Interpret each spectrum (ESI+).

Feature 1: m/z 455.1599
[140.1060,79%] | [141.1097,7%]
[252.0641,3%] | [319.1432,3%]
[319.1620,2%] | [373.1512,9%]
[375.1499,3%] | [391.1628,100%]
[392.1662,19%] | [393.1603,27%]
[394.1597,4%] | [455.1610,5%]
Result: Best ion formula, uncertain: C22H24ClN6O3+. This scan alone may not settle the call. Retention time: 197 s.

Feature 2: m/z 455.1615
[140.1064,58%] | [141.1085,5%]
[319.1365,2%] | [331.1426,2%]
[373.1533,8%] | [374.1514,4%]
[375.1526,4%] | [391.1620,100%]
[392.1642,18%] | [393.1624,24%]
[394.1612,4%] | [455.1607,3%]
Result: Ranked ion formulas (unconfirmed): C17H32N2O8PS+, score 0.09. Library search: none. Retention time: 196 s.

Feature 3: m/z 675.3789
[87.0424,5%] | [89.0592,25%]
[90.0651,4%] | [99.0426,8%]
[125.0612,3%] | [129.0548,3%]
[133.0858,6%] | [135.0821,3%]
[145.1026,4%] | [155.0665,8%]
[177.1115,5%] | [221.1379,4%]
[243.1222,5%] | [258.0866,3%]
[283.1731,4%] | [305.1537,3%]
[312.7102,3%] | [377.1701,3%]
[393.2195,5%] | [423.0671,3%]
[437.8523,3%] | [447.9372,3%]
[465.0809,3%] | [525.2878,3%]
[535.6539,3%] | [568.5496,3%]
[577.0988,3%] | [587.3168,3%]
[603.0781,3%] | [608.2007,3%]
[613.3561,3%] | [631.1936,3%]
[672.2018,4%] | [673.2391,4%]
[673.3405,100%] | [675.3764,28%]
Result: Best ion formula, uncertain: C30H59O16+. This scan alone may not settle the call. Some main peaks are unassigned, so the spectrum may be mixed. Retention time: 191 s.

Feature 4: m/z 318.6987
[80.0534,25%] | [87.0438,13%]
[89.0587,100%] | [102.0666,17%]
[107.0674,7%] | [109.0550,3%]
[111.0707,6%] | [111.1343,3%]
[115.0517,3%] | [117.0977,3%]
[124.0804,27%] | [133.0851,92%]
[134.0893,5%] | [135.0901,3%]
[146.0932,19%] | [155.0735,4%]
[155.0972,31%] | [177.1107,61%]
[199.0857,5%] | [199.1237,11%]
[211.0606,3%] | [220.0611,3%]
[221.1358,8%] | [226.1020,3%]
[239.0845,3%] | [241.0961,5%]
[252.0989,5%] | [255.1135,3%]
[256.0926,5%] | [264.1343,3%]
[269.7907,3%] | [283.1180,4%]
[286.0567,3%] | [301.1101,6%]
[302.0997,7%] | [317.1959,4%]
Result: Small ions: 89.0587 C4H9O2+, 87.0438 C4H7O2+. No confident formula. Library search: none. Retention time: 191 s.

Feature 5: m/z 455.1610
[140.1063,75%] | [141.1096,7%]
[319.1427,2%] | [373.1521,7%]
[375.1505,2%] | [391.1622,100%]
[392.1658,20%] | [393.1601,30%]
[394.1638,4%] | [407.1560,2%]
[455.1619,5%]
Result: Ranked ion formulas (unconfirmed): C17H32N2O8PS+, score 0.14. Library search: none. Retention time: 198 s.

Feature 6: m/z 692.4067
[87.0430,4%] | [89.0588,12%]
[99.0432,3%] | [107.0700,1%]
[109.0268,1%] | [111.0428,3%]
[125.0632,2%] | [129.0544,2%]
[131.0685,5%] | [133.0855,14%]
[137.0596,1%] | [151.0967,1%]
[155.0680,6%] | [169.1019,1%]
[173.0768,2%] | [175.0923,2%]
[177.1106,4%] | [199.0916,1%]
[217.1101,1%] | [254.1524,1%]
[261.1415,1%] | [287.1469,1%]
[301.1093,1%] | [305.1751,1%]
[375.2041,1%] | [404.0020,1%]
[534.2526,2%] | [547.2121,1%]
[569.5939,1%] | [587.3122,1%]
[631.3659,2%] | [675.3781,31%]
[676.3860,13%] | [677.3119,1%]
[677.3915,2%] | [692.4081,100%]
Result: Ion C30H62NO16+, likely [M+NH4]+ of C30H58O16; structure open. Estimated probability 0.90. Retention time: 190 s.
Peak formulas, by exact mass: 692.4081 C30H62NO16+ (precursor); 675.3781 C30H59O16+ loss of NH3; 137.0596 C8H9O2+; 133.0855 C6H13O3+; 129.0544 C6H9O3+; 111.0428 C6H7O2+; 107.0700 C4H11O3+; 99.0432 C5H7O2+; 89.0588 C4H9O2+; 87.0430 C4H7O2+
Candidates for C30H58O16 [M+NH4]+, with the chance of each: OCCOCCOCCOCCOCCOCCOC1COC2C(OCCOCCOCCOCCOCCOCCO)COC12 (in silico) 0.08; O=C(O)CCCCC(=O)OCCOCCOCCOCCOCCOCCOCCOCCOCCOCCOCCOCCO 0.04; O=C(CCCCC(=O)OCCOCCOCCOCCOCCOCCO)OCCOCCOCCOCCOCCOCCO (in silico) 0.03; not listed 0.85

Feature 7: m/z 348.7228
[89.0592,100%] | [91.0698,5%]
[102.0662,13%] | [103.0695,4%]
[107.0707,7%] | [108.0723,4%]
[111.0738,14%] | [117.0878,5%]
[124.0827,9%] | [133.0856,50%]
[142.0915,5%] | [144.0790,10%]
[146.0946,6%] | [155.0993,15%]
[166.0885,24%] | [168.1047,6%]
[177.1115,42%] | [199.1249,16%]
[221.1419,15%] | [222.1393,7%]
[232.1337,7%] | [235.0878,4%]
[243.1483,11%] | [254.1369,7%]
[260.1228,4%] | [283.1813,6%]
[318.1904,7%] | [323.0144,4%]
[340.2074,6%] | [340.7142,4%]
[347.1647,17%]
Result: Small ions: 107.0707 C4H11O3+, 89.0592 C4H9O2+. No confident formula. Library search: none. Retention time: 194 s.

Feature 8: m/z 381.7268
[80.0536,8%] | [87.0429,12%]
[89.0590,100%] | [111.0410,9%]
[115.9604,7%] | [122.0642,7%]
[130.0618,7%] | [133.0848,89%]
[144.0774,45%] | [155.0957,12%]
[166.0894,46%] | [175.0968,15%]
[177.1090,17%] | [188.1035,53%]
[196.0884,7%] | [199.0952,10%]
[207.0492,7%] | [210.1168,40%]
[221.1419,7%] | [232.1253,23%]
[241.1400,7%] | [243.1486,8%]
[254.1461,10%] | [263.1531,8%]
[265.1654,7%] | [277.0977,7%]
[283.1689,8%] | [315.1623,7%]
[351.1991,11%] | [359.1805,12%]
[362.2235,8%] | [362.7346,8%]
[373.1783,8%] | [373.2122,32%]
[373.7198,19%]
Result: Small ions: 89.0590 C4H9O2+, 87.0429 C4H7O2+. No confident formula. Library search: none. Retention time: 198 s.

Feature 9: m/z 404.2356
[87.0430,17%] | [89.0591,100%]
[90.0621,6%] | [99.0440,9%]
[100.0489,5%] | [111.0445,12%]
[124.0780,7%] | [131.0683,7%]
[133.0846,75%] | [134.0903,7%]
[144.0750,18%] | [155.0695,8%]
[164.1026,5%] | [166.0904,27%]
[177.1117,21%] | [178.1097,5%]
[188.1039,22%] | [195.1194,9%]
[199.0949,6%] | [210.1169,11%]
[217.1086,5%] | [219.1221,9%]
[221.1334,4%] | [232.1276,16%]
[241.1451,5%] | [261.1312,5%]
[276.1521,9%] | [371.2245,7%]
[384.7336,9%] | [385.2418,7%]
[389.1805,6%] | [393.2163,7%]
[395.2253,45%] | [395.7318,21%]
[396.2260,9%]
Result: Small ions: 111.0445 C6H7O2+, 89.0591 C4H9O2+, 87.0430 C4H7O2+. No confident formula. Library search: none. Retention time: 200 s.

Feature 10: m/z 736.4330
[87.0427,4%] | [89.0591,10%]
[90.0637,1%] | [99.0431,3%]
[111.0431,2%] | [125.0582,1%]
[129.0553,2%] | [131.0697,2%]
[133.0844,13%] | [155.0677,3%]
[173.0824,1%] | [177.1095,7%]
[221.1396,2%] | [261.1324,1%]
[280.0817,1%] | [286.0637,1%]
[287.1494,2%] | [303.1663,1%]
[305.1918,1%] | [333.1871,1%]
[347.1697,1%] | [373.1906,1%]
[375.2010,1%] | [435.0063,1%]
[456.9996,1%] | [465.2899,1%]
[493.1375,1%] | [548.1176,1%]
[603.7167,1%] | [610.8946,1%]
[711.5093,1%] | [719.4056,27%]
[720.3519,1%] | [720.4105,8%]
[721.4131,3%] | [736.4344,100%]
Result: Best ion formula, uncertain: C32H66NO17+. Estimated probability 0.56. Retention time: 193 s.
Peak formulas, by exact mass: 736.4344 C32H66NO17+ (precursor); 719.4056 C32H63O17+ loss of NH3; 287.1494 C14H23O6+; 280.0817 C13H14NO6+; 261.1324 C12H21O6+; 131.0697 C6H11O3+; 129.0553 C6H9O3+; 111.0431 C6H7O2+; 99.0431 C5H7O2+; 89.0591 C4H9O2+

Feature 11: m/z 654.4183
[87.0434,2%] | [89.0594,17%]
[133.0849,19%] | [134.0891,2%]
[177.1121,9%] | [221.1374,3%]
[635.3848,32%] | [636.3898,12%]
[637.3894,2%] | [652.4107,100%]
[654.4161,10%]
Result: [M+NH4]+ of C28H58O15, probably HO-PEG14-OH, OCCOCCOCCOCCOCCOCCOCCOCCOCCOCCOCCOCCOCCOCCO. The selected precursor is its M+2 isotope peak. Estimated probability 0.71. Retention time: 191 s.

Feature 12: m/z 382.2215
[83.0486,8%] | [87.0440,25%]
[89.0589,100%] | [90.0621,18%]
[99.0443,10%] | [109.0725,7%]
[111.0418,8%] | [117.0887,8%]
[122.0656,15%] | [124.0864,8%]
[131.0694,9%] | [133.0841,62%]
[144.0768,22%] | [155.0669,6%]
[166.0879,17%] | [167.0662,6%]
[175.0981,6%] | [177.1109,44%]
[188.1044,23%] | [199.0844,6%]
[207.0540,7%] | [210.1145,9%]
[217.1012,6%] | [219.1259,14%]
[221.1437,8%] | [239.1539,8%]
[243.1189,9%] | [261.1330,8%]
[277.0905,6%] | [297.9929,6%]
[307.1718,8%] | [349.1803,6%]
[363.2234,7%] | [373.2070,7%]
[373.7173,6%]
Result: Best ion formula, uncertain: C20H32NO6+. This scan alone may not settle the call. Estimated probability 0.81. Retention time: 197 s.
Peak formulas, by exact mass: 261.1330 C12H21O6+ loss of C8H11N; 219.1259 C13H17NO2+•; 131.0694 C6H11O3+; 99.0443 C5H7O2+; 89.0589 C4H9O2+; 87.0440 C4H7O2+; 83.0486 C5H7O+

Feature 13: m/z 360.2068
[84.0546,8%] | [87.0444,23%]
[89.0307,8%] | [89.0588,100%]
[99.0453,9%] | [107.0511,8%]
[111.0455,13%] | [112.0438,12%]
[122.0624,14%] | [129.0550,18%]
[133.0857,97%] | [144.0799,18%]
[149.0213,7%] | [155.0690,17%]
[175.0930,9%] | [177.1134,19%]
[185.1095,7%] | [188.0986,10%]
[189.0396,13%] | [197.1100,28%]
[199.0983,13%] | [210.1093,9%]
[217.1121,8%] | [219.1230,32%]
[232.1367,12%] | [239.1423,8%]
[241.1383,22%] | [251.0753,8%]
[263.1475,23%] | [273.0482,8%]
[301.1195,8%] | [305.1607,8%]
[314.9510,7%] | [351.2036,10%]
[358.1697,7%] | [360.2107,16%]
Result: Small ions: 144.0799 C10H10N+, 129.0550 C6H9O3+, 89.0588 C4H9O2+, 87.0444 C4H7O2+, 84.0546 C3H6N3+. No confident formula. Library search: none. Retention time: 193 s.

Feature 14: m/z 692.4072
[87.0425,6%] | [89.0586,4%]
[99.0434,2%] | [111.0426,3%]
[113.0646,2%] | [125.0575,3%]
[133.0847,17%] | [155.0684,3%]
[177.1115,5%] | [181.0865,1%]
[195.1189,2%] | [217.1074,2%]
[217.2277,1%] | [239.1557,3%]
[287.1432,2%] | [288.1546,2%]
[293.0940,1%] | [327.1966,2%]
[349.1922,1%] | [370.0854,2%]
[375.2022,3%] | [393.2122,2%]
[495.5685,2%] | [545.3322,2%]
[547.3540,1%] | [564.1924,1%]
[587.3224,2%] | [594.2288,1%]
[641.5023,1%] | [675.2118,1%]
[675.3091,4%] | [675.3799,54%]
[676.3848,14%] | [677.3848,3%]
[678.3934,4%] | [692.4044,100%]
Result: Ion C30H62NO16+, likely [M+NH4]+ of C30H58O16; structure open. Estimated probability 0.86. Retention time: 190 s.
Peak formulas, by exact mass: 692.4044 C30H62NO16+ (precursor); 678.3934 C29H60NO16+ loss of CH2; 675.3799 C30H59O16+ loss of NH3; 375.2022 C18H31O8+; 287.1432 C21H19O+; 133.0847 C6H13O3+; 89.0586 C4H9O2+
Candidates for C30H58O16 [M+NH4]+, with the chance of each: OCCOCCOCCOCCOCCOCCOC1COC2C(OCCOCCOCCOCCOCCOCCO)COC12 (in silico) 0.08; O=C(O)CCCCC(=O)OCCOCCOCCOCCOCCOCCOCCOCCOCCOCCOCCOCCO 0.04; O=C(CCCCC(=O)OCCOCCOCCOCCOCCOCCO)OCCOCCOCCOCCOCCOCCO (in silico) 0.03; not listed 0.85

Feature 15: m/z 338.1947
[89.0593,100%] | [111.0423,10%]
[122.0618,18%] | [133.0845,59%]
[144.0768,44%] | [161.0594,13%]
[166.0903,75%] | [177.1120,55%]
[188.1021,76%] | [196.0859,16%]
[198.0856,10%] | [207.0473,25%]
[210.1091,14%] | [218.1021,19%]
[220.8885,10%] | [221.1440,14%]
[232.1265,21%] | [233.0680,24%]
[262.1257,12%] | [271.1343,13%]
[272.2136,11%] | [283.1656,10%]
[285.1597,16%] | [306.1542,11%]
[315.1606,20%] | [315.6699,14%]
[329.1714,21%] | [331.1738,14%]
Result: Best ion formula, uncertain: C16H29NNaO5+. This ion alone may not settle the call. Retention time: 191 s.

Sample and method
Organism or sample type: Homo sapiens
Instrument: maXis
Study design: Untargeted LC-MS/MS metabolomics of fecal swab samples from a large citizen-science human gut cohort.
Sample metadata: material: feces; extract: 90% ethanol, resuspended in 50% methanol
Data set: AmericanGut3K dataset
Tags: Fecal
Accession: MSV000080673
